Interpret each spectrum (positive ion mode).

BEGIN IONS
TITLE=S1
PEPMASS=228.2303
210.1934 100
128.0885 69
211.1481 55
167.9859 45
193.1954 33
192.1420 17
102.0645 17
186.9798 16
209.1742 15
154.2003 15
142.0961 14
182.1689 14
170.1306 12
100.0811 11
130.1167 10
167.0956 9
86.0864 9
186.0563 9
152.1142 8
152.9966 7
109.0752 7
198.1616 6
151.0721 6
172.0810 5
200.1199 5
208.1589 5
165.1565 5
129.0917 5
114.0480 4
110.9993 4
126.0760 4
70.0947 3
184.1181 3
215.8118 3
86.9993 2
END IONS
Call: Tentative composition C14H30NO+. Much of the strong signal is not assigned to this ion. RT 2799 s.

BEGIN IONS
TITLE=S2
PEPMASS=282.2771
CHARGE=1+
282.2780 100 C18H36NO+ (precursor)
247.2410 34 C18H31+ (H2O + NH3 lost)
265.2517 30 C18H33O+ (NH3 lost)
97.1006 13 C7H13+ (C11H23NO lost)
135.1163 11 C10H15+ (C8H21NO lost)
149.1320 10 C11H17+ (C7H19NO lost)
114.0908 10 C6H12NO+ (C12H24 lost)
111.1163 9 C8H15+ (C10H21NO lost)
128.1066 9 C7H14NO+ (C11H22 lost)
95.0849 8 C7H11+ (C11H25NO lost)
163.1476 7
109.1007 7 C8H13+ (C10H23NO lost)
121.1007 6 C9H13+ (C9H23NO lost)
100.0751 6 C5H10NO+ (C13H26 lost)
142.1222 6 C8H16NO+ (C10H20 lost)
125.0956 5 C8H13O+ (C10H23N lost)
111.0799 5 C7H11O+ (C11H25N lost)
156.1378 5 C9H18NO+ (C9H18 lost)
177.1631 5
123.1163 4 C9H15+ (C9H21NO lost)
191.1788 4
139.1113 4 C9H15O+ (C9H21N lost)
198.1847 4 C12H24NO+ (C6H12 lost)
170.1533 4 C10H20NO+ (C8H16 lost)
153.1269 4 C10H17O+ (C8H19N lost)
184.1690 4 C11H22NO+ (C7H14 lost)
212.2001 3 C13H26NO+ (C5H10 lost)
226.2157 3 C14H28NO+ (C4H8 lost)
137.1321 3 C10H17+ (C8H19NO lost)
97.0642 3 C6H9O+ (C12H27N lost)
151.1475 3 C11H19+ (C7H17NO lost)
107.0850 3 C8H11+ (C10H25NO lost)
125.1319 3 C9H17+ (C9H19NO lost)
167.1423 3 C11H19O+ (C7H17N lost)
165.1632 2 C12H21+ (C6H15NO lost)
209.1892 2 C14H25O+ (C4H11N lost)
END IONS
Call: Tentatively the lipid FA 18:1 amide (C18H35NO, [M+H]+). RT 2825 s.

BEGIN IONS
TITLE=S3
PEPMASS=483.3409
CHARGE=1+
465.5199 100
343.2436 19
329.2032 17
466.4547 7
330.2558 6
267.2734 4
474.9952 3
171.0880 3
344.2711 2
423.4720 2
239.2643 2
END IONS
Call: Ion formula C29H48NaO4+; adduct and structure open. This scan alone may not settle the call. RT 2856 s.

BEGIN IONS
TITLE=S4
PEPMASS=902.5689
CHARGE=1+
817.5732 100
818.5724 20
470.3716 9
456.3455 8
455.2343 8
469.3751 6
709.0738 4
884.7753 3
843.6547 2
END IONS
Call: Tentative composition C47H85NO13P+. This scan alone may not settle the call. RT 2855 s.

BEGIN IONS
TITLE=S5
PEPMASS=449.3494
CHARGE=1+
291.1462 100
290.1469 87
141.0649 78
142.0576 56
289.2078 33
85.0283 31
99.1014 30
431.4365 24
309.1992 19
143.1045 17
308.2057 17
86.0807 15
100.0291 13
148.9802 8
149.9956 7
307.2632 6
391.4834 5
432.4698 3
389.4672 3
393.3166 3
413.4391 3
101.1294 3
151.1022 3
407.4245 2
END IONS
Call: Low-mass fragments fit 141.0649 C6H9N2O2+, 85.0283 C4H5O2+. Formula: undetermined. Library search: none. RT 2803 s.

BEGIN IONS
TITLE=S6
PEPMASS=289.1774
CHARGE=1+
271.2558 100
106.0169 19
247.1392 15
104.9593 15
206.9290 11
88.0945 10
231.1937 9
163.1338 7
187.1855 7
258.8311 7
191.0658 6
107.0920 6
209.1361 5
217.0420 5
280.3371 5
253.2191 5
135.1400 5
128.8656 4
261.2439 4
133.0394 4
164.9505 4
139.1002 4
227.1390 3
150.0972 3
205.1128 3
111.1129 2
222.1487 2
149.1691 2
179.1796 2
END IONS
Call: Tentative composition C18H25O3+. This scan alone may not settle the call. Much of the strong signal is not assigned to this ion. RT 2796 s.

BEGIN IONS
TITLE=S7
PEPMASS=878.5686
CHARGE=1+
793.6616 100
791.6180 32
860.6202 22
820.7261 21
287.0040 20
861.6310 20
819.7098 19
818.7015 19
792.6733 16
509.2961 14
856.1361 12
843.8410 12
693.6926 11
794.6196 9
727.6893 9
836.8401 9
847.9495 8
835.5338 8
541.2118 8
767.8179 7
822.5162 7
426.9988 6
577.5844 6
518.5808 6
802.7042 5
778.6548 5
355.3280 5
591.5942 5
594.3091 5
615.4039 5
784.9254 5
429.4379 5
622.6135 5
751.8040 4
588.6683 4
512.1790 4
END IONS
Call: Tentative composition C45H85NO13P+. Much of the strong signal is not assigned to this ion. RT 2837 s.

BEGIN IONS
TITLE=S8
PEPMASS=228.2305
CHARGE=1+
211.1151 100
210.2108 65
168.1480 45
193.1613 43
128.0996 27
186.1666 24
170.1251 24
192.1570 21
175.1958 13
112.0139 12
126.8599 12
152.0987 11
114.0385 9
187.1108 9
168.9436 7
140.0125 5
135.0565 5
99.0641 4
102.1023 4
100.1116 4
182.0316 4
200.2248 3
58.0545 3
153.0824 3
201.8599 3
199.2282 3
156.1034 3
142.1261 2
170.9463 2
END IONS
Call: Tentative composition C14H30NO+. The call may need more than this one scan. Much of the strong signal is not assigned to this ion. RT 2860 s.

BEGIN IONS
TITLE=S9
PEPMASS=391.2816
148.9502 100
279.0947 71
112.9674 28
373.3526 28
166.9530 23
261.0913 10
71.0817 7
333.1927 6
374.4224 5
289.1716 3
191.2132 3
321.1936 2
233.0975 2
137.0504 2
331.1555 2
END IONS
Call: Tentative composition C24H39O4+. This scan alone may not settle the call. Much of the strong signal is not assigned to this ion. RT 2839 s.

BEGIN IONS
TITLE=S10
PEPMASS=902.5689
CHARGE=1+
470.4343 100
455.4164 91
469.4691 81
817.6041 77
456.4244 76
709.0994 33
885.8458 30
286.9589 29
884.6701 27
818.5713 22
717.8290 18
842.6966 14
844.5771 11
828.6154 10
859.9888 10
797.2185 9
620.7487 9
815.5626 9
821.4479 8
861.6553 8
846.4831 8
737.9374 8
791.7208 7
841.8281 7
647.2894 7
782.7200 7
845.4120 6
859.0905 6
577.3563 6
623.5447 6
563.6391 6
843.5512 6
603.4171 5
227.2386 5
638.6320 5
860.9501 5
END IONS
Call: Tentative composition C47H85NO13P+. RT 2790 s.

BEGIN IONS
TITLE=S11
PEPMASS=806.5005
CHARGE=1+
588.4536 100
370.2043 63
589.3952 33 C35H54N2NaO4+
241.0971 9
371.3030 9
607.7640 3
183.9760 3
587.5955 3
788.8109 2
449.3576 2
621.5327 2
661.5883 2
END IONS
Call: Ion C48H69N3NaO6+, likely [M+Na]+ of C48H69N3O6; structure open. Likely class: Benzene and substituted derivatives. This scan alone may not settle the call. RT 2816 s.
Chance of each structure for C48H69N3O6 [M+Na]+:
- Irganox 3114, CC(C)(C)c1cc(Cn2c(=O)n(Cc3cc(C(C)(C)C)c(O)c(C(C)(C)C)c3)c(=O)n(Cc3cc(C(C)(C)C)c(O)c(C(C)(C)C)c3)c2=O)cc(C(C)(C)C)c1O: 0.30
- none of these: 0.70

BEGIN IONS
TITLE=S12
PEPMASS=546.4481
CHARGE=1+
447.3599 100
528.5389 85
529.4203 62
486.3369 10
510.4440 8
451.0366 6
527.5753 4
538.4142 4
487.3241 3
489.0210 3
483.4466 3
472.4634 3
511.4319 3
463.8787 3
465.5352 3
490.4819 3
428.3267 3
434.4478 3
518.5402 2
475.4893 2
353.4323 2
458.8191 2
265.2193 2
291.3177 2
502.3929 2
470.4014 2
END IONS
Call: Ion formula C34H60NO4+; adduct and structure open. This scan alone may not settle the call. RT 2834 s.

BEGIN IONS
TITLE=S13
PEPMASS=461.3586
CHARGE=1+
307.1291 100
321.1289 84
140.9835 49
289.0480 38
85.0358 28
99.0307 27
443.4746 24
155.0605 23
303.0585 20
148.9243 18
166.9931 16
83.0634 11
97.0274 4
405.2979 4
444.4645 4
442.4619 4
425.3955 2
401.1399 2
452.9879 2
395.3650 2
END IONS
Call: Ion formula C29H49O4+; adduct and structure open. This scan alone may not settle the call. Much of the strong signal is not assigned to this ion. RT 2841 s.

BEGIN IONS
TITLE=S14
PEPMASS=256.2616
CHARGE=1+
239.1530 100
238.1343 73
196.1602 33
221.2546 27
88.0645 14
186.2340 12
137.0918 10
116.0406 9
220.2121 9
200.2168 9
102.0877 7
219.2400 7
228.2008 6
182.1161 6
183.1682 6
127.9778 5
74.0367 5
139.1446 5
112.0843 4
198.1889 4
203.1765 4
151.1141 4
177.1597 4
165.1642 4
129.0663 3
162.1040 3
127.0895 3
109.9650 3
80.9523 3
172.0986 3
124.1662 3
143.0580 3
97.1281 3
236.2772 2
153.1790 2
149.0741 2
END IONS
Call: Tentative composition C16H34NO+. Much of the strong signal is not assigned to this ion. RT 2844 s.

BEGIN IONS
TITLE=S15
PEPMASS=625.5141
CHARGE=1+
341.3034 100 C21H41O3+
625.5170 62 C41H69O4+ (precursor)
95.0848 44 C7H11+
131.0849 32 C10H11+
119.0850 30 C9H11+
91.0535 29 C7H7+
109.1006 29 C8H13+
339.2887 26 C21H39O3+
105.0691 21 C8H9+
121.1004 19 C9H13+
133.1005 19 C10H13+
93.0692 19 C7H9+
145.1008 18 C11H13+
117.0693 16 C9H9+
123.1162 14 C9H15+
107.0850 14 C8H11+
97.1006 13 C7H13+
147.1164 11 C11H15+
201.1629 11 C15H21+
159.1160 10 C12H15+
135.1164 9 C10H15+
173.1310 9 C13H17+
203.1788 9 C15H23+
157.1012 8 C12H13+
395.3141 8 C24H43O4+
129.0694 8 C10H9+
143.0851 8 C11H11+
111.1163 7 C8H15+
161.1323 7 C12H17+
137.1321 7 C10H17+
171.1161 7 C13H15+
267.2654 6
187.1470 5 C14H19+
185.1316 5 C14H17+
267.2089 5 C20H27+
97.0640 5 C6H9O+
END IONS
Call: Tentative composition C41H69O4+. RT 2851 s.

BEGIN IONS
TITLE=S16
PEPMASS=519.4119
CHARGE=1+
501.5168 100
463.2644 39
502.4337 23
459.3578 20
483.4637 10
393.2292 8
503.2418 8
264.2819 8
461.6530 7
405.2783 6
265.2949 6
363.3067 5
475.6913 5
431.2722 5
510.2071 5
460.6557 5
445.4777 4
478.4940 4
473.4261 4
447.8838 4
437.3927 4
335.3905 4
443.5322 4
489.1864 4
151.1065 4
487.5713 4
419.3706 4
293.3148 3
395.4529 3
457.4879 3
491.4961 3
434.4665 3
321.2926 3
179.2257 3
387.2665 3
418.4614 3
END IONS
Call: Tentative composition C31H55N2O4+. This scan alone may not settle the call. RT 2853 s.

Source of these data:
Sample origin: Homo sapiens
MS platform: LTQ Orbitrap Velos
Preparation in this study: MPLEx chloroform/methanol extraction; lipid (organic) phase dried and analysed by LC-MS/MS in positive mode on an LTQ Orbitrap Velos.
Sample metadata: material: Calu-3 2B4 cells; time: 24 hours; method: lipidomics, positive mode; treatment: MERS-CoV delta4b mutant infection
Title: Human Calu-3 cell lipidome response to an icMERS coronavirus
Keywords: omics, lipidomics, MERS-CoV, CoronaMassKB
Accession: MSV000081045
